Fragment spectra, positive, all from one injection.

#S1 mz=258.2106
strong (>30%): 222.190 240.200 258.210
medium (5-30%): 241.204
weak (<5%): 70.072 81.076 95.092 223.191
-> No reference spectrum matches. Formula: undetermined. Mass differences fit H2O to 240.200, 2 H2O to 222.190. Observed at 201 s.

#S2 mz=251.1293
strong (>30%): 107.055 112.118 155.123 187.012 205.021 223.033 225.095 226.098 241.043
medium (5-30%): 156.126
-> Ion formula probably C14H19O4+. May be an in-source fragment. Much of the strong signal is not assigned to this ion. Observed at 201 s.

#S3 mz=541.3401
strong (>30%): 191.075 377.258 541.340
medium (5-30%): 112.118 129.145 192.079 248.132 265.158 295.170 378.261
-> C30H45N4O5+; most likely C30H44N4O5 as [M+H]+. No structure assigned. (p = 0.73). Observed at 203 s.

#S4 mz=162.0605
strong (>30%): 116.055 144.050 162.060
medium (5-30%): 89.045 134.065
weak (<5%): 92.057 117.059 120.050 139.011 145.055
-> Ion formula probably C6H12NO2S+. A better scan would help confirm this. Observed at 206 s.

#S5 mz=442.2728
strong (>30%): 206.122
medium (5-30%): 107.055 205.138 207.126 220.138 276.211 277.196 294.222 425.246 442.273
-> Ion formula probably C25H36N3O4+. A better scan would help confirm this. Much of the strong signal is not assigned to this ion. Observed at 207 s.

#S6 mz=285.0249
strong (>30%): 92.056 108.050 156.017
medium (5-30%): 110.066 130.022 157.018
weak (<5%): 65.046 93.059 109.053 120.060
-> Ion formula probably C10H10ClN4O2S+. A better scan would help confirm this. Much of the strong signal is not assigned to this ion. Observed at 209 s.

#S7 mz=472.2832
strong (>30%): 206.122 236.133 472.284 [C26H38N3O5+ (precursor)]
medium (5-30%): 137.065 235.149 [C18H19+] 237.136 277.196 [C21H25+ loss of C5H13N3O5] 306.221 307.207 [C22H27O+ loss of C4H11N3O4] 455.258 [C26H35N2O5+ loss of NH3]
-> Ion formula probably C26H38N3O5+. (p = 0.64). Observed at 210 s.
Possible structures for C26H37N3O5 [M+H]+ (probability): COc1cc(CCC(=O)NCCCN(CCCCN)C(=O)CCc2ccc(O)cc2)ccc1O (in silico), p=0.07 | COc1cc(CCC(=O)NCCCCNCCCNC(=O)CCc2ccc(O)cc2)ccc1O (in silico), p=0.03 | none of these, p=0.90

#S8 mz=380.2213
strong (>30%): 187.149 [C14H19+ loss of C5H11N3O5]
medium (5-30%): 74.067 86.103 101.076 120.086 142.128 143.124 166.091 188.151
weak (<5%): 124.119
-> C19H30N3O5+; most likely C19H29N3O5 as [M+H]+. No structure assigned. (p = 0.91). Observed at 212 s.
Possible structures for C19H29N3O5 [M+H]+ (probability): Thr-Leu-Phe, CC(C)CC(NC(=O)C(N)C(C)O)C(=O)NC(Cc1ccccc1)C(=O)O, p=0.12 | Thr-Ile-Phe, CCC(C)C(NC(=O)C(N)C(C)O)C(=O)NC(Cc1ccccc1)C(=O)O, p=0.11 | none of these, p=0.77

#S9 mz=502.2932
strong (>30%): 236.133 502.294 [C27H40N3O6+ (precursor)]
medium (5-30%): 137.065 235.149 [C18H19+] 237.135 250.148 306.221 307.206 324.232 485.266 [C27H37N2O6+ loss of NH3]
-> Ion formula probably C27H40N3O6+. (p = 0.60). Observed at 213 s.
Possible structures for C27H39N3O6 [M+H]+ (probability): COc1cc(CCC(=O)NCCCN(CCCCN)C(=O)CCc2ccc(O)c(OC)c2)ccc1O (in silico), p=0.09 | COc1cc(CCC(=O)NCCCCNCCCNC(=O)CCc2ccc(O)c(OC)c2)ccc1O (in silico), p=0.04 | none of these, p=0.87

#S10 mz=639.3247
strong (>30%): 116.077 263.143 265.159 [C19H21O+] 293.153 295.168 313.179 [C15H25N2O5+] 323.164 440.220
medium (5-30%): 120.086 470.233
-> Ion formula probably C30H47N4O11+. (p = 0.64). Observed at 214 s.
Possible structures for C30H46N4O11 [M+H]+ (probability): CC(C)CC(NC(=O)C(NCC(=O)C(O)C(O)C(O)CO)C(C)O)C(=O)NC(Cc1ccccc1)C(=O)N1CCCC1C(=O)O (in silico), p=0.14 | none of these, p=0.86

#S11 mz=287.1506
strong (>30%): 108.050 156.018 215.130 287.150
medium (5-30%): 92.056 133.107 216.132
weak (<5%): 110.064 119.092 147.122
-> Ion formula probably C12H24NaO6+. A better scan would help confirm this. Observed at 216 s.

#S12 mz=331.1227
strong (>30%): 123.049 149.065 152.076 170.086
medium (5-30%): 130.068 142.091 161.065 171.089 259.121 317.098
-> Ion formula probably C18H19O6+. A better scan would help confirm this. Much of the strong signal is not assigned to this ion. Observed at 216 s.

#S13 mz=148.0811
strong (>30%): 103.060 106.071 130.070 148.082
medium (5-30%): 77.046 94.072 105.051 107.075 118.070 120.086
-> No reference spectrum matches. Formula: undetermined. Mass differences fit H2O to 130.070, CO to 120.086, C2H2O to 106.071, CH3NO to 103.060. Observed at 219 s.

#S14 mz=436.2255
strong (>30%): 147.049 204.107 291.069 [C18H11O4+ loss of C7H19N3] 348.127 [C21H18NO4+ loss of C4H12N2] 419.202 [C25H27N2O4+ loss of NH3] 436.227 [C25H30N3O4+ (precursor)]
medium (5-30%): 145.033 290.085 [C18H12NO3+ loss of C7H18N2O] 349.128 363.202
-> C25H30N3O4+; most likely C25H29N3O4 as [M+H]+. No structure assigned. (p = 0.86). Observed at 220 s.
Possible structures for C25H29N3O4 [M+H]+ (probability): Cadabicine, O=C1C=Cc2ccc(O)c(c2)Oc2ccc(cc2)C=CC(=O)NCCCNCCCCN1, p=0.18 | O=C1C=Cc2ccc(cc2)Oc2cc(ccc2O)C=CC(=O)NCCCNCCCCN1 (in silico), p=0.08 | none of these, p=0.74

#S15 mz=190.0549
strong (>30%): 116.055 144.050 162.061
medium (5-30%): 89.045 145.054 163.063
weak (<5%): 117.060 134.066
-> Likely metal adduct ion. (p = 0.68). Observed at 222 s.

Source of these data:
Organism or sample type: Mus musculus
Acquired on: impact
Preparation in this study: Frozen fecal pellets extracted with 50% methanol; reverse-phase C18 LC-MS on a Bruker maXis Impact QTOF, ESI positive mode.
Sample metadata: health: Chagas disease (infected); material: feces; extract: 50% methanol; method: LC-MS C18 positive ESI, maXis Impact; treatment: Trypanosoma cruzi infection (CL+Luc); infection phase: post; time: day 49 post-infection; latitude and longitude as deposited: 32.84 N, 117.26 W
Keywords: Chagas, fecal, Trypanosoma cruzi
